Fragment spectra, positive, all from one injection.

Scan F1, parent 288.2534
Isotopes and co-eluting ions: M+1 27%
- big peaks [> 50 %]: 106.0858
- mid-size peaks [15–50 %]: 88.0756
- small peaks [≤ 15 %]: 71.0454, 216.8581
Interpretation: [M+H]+ of C16H33NO3; a weak lead is Lauryl diethanolamide, CCCCCCCCCCCC(=O)N(CCO)CCO or something close to it. Class: Fatty Acyls. RT 16.1 min. Collision energy 30.
Assigned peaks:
- 106.0858 = C4H12NO2+
- 88.0756 = C4H10NO+
Chance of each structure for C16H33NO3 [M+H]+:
- Lauryl diethanolamide, CCCCCCCCCCCC(=O)N(CCO)CCO: 32%
- none of these: 68%

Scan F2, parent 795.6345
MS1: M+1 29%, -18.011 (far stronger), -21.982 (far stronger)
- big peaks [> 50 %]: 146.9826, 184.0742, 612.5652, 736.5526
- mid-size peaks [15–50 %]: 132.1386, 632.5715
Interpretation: Best ion formula, uncertain: C44H89N2NaO6P+. RT 16.1 min. Collision energy 30.

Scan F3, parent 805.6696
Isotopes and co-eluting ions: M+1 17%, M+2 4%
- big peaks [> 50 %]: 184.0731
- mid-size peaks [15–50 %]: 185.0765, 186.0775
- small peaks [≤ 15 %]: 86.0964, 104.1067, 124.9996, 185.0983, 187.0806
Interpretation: Best ion formula, uncertain: C45H92N2O7P+. The selected precursor is its M+2 isotope peak. RT 16.1 min. Collision energy 30.

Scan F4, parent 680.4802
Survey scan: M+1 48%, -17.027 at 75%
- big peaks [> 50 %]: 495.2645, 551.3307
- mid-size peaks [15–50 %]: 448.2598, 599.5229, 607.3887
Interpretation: Best ion formula, uncertain: C42H67NO4P+. A better scan would help confirm this. RT 16.2 min. Collision energy 30.
Assigned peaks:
- 607.3887 = C38H56O4P+
- 495.2645 = C30H40O4P+
- 448.2598 = C25H39NO4P+

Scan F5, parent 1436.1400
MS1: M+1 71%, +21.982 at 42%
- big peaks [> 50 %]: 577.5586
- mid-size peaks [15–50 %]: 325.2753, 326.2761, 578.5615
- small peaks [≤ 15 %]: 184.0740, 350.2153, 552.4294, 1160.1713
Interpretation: Best ion formula, uncertain: C80H161N2O14P2+. This ion alone may not settle the call. Much of the strong signal is not assigned to this ion. RT 16.2 min. Collision energy 30.

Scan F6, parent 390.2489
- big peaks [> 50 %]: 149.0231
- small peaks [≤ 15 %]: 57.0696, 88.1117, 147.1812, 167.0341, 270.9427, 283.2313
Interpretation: Low-mass fragments fit 88.1117 C5H14N+, 57.0696 C4H9+. The spectrum may be mixed. RT 16.2 min. Collision energy 30.

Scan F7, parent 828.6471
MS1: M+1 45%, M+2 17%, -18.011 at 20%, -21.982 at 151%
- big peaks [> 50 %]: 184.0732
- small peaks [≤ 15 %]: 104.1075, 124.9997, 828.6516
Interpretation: Ion C47H91NO8P+, likely [M+H]+ of C47H90NO8P; structure open. Class: Glycerophospholipids. RT 16.2 min. Collision energy 30.
Assigned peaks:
- 828.6516 = precursor
- 184.0732 = C5H15NO4P+

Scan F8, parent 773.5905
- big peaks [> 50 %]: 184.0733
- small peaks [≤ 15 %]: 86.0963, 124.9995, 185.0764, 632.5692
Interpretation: Best ion formula, uncertain: C43H83NO8P+. The spectrum may be mixed. RT 16.2 min. Collision energy 30.

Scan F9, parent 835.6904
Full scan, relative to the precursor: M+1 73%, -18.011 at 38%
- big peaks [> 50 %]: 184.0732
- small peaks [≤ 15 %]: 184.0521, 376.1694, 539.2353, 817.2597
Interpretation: Best ion formula, uncertain: C46H96N2O8P+. RT 16.2 min. Collision energy 30.
Assigned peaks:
- 184.0732 = C5H15NO4P+

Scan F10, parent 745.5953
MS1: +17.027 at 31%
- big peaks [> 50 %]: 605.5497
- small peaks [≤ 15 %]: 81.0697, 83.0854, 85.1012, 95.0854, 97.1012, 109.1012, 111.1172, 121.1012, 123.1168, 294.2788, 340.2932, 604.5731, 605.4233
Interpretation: Low-mass fragments fit 123.1168 C9H15+, 109.1012 C8H13+, 97.1012 C7H13+, 95.0854 C7H11+, 85.1012 C6H13+, 83.0854 C6H11+, 81.0697 C6H9+. RT 16.2 min. Collision energy 30.

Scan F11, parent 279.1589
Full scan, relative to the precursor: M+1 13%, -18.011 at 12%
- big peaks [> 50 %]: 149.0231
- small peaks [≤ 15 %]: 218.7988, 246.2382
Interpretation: Best ion formula, uncertain: C16H23O4+. Class: Benzene and substituted derivatives. RT 16.2 min. Collision energy 30.
Assigned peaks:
- 149.0231 = C8H5O3+
Chance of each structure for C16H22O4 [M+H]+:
- Dibutyl phthalate, CCCCOC(=O)c1ccccc1C(=O)OCCCC: 26%
- Octyl hydrogen phthalate, CCCCCCCCOC(=O)c1ccccc1C(=O)O: 4%
- Diisobutyl phthalate, CC(C)COC(=O)c1ccccc1C(=O)OCC(C)C: 4%
- MEHP, CCCCC(CC)COC(=O)c1ccccc1C(=O)O: 3%
- none of these: 63%

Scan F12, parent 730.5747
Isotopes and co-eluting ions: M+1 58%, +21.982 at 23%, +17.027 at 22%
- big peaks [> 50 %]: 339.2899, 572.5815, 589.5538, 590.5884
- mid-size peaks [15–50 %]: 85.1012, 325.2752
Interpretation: Likely the lipid PE O-36:2 (C41H80NO7P, [M+H]+). RT 16.2 min. Collision energy 30.

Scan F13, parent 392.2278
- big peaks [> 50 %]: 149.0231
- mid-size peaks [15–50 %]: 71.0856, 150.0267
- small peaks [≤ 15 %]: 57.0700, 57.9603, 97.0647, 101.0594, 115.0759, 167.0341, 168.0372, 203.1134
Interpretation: Best ion formula, uncertain: C18H34NO8+. The call may need more than this one scan. The spectrum may be mixed. RT 16.2 min. Collision energy 30.
Assigned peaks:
- 167.0341 = C8H7O4+
- 149.0231 = C8H5O3+
- 101.0594 = C5H9O2+
- 97.0647 = C6H9O+
- 71.0856 = C5H11+
- 57.0700 = C4H9+

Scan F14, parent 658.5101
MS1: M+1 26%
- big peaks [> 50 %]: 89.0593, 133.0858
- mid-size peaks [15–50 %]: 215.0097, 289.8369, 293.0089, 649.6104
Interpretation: Best ion formula, uncertain: C33H72NO11+. RT 16.2 min. Collision energy 30.
Assigned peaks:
- 133.0858 = C6H13O3+
- 89.0593 = C4H9O2+
Chance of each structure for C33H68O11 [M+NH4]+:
- C13-Alcohol-10-ethoxylate, CCCCCCCCCCCCCOCCOCCOCCOCCOCCOCCOCCOCCOCCOCCO: 22%
- none of these: 78%

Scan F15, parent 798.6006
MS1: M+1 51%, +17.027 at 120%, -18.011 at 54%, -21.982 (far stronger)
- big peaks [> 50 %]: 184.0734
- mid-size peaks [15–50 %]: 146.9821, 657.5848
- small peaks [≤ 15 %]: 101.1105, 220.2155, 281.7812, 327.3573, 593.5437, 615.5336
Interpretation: Ion formula C45H85NO8P+; adduct and structure open. Class: Glycerophospholipids. A better scan would help confirm this. RT 16.2 min. Collision energy 30.
Assigned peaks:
- 615.5336 = C40H71O4+
- 184.0734 = C5H15NO4P+

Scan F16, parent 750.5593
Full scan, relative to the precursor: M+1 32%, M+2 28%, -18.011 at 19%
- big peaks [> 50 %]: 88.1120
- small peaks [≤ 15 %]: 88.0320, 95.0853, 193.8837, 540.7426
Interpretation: Low-mass fragments fit 95.0853 C7H11+, 88.1120 C5H14N+. RT 16.2 min. Collision energy 30.

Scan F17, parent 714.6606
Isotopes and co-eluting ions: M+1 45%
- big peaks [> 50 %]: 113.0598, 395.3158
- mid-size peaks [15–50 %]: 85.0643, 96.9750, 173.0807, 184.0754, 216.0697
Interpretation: Formula candidates: C43H88NO6+ (score 0.79, explains 58%). If right, neutral C43H84O6, [M+NH4]+. Assuming C43H88NO6+: fragments: 173.0807 C8H13O4+, 113.0598 C6H9O2+, 85.0643 C5H9O+. RT 16.2 min. Collision energy 30.

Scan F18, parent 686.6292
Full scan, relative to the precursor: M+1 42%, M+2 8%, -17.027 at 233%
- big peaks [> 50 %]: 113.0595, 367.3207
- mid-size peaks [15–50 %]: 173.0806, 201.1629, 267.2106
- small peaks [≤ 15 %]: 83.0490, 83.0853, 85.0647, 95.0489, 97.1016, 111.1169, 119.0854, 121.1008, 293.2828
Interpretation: Best ion formula, uncertain: C41H84NO6+. RT 16.2 min. Collision energy 30.
Assigned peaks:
- 367.3207 = C23H43O3+
- 293.2828 = C20H37O+
- 267.2106 = C20H27+
- 201.1629 = C15H21+
- 173.0806 = C8H13O4+
- 121.1008 = C9H13+
- 119.0854 = C9H11+
- 113.0595 = C6H9O2+
- 111.1169 = C8H15+
- 97.1016 = C7H13+
- 95.0489 = C6H7O+
- 85.0647 = C5H9O+
- 83.0853 = C6H11+
- 83.0490 = C5H7O+

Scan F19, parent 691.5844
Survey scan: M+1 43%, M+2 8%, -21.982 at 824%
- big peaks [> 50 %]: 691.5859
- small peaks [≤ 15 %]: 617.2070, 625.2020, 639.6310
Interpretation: Best ion formula, uncertain: C41H80NaO6+. This ion alone may not settle the call. RT 16.2 min. Collision energy 30.

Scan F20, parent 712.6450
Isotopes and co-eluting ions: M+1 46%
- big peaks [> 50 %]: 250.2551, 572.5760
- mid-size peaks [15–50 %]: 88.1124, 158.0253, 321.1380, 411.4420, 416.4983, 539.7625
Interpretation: Best ion formula, uncertain: C43H86NO6+. A better scan would help confirm this. RT 16.2 min. Collision energy 30.

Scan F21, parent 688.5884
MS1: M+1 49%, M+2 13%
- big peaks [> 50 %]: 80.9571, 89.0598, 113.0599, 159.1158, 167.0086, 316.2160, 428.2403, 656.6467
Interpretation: Ion formula C43H78NO5+; adduct and structure open. A better scan would help confirm this. RT 16.2 min. Collision energy 30.

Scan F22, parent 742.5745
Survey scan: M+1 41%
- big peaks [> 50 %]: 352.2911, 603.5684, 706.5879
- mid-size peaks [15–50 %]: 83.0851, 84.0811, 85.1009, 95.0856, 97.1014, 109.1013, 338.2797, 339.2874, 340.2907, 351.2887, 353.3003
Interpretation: Best ion formula, uncertain: C42H81NO7P+. RT 16.2 min. Collision energy 30.

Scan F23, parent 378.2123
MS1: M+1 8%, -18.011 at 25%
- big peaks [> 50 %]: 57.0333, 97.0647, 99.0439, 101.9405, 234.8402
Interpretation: Ion C17H32NO8+, likely [M+NH4]+ of C17H28O8; structure open. A better scan would help confirm this. RT 16.2 min. Collision energy 30.
Assigned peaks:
- 99.0439 = C5H7O2+
- 97.0647 = C6H9O+
- 57.0333 = C3H5O+
Chance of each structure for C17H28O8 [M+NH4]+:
- C(OCC(COCC1CO1)(COCC1CO1)COCC1CO1)C1CO1: 34%
- CCC(=O)OCC(COC(=O)CC)(COC(=O)CC)COC(=O)CC: 5%
- none of these: 61%

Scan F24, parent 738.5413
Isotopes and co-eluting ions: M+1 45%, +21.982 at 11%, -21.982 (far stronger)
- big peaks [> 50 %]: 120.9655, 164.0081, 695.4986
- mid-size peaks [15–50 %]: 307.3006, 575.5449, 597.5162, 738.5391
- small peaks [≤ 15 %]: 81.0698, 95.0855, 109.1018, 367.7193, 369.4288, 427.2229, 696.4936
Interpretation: Ion C40H78NNaO7P+, likely [M+Na]+ of C40H78NO7P; structure open. Class: Glycerophospholipids. RT 16.2 min. Collision energy 30.
Assigned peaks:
- 738.5391 = precursor
- 696.4936 = C37H72NNaO7P+
- 695.4986 = C38H73NaO7P+
- 164.0081 = C2H8NNaO4P+
- 109.1018 = C8H13+
- 95.0855 = C7H11+
- 81.0698 = C6H9+

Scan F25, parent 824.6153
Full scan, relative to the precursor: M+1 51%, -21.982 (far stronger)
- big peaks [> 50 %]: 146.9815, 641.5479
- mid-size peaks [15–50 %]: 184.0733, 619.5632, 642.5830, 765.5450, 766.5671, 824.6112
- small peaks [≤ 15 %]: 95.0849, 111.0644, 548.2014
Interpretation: Likely the lipid PC 37:1 (C45H88NO8P, [M+Na]+). RT 16.2 min. Collision energy 30.
Assigned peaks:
- 824.6112 = precursor
- 146.9815 = C2H5NaO4P+
- 95.0849 = C7H11+

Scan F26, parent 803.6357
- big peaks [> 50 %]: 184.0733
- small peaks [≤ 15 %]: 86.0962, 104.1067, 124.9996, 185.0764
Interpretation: Likely the lipid PC 37:1 (C45H88NO8P, [M+H]+). The selected precursor is its M+1 isotope peak. The spectrum may be mixed. RT 16.2 min. Collision energy 30.

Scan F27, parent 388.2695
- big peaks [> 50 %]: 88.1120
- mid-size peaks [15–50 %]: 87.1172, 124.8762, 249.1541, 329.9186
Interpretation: Low-mass fragments fit 88.1120 C5H14N+. Formula candidates: C20H38NO6+ (score 0.16, explains 35%). The spectrum may be mixed. RT 16.2 min. Collision energy 30.

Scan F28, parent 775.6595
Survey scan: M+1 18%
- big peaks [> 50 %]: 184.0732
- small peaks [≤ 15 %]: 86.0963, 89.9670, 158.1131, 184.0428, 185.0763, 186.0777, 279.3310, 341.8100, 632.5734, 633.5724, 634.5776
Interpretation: Likely the lipid SM 39:1;O2 (C44H89N2O6P, [M+H]+). The selected precursor is its M+2 isotope peak. RT 16.2 min. Collision energy 30.

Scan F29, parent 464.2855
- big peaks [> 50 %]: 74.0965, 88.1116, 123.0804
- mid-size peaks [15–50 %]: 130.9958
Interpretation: Best ion formula, uncertain: C22H42NO9+. This ion alone may not settle the call. The spectrum may be mixed. RT 16.2 min. Collision energy 30.
Assigned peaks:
- 123.0804 = C8H11O+
- 88.1116 = C5H14N+
- 74.0965 = C4H12N+

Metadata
Sample origin: Caenorhabditis elegans
Acquired on: Thermo Orbitrap ID-X Tribrid
Method: positive mode lipidomics, C18
Genotype: wild type
Material: whole worms (day 1 adults)
Time: day 1 adult
Medium: NGM plates with OP50, 51 mM NaCl
Sample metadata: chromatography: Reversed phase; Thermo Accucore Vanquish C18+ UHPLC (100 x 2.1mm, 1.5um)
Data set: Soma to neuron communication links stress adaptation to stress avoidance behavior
